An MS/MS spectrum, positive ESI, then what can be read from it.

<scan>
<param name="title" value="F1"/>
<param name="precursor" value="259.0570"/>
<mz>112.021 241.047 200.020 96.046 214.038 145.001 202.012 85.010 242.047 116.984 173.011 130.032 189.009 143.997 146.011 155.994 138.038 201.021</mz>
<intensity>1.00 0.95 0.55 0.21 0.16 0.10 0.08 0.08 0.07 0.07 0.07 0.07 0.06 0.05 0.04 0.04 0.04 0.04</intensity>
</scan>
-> Precursor loses H2O to 241.047. Formula candidates: C10H15N2O2S2+ (score 0.35, explains 55%). RT = 0.5 min

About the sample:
Source given for the study: food metagenome
Instrument: maXis
Food type: Kale_raw
Extract: ethanol
Setting: food
Material: Garden kale (can't remember if this one was from seed or starter)
Method: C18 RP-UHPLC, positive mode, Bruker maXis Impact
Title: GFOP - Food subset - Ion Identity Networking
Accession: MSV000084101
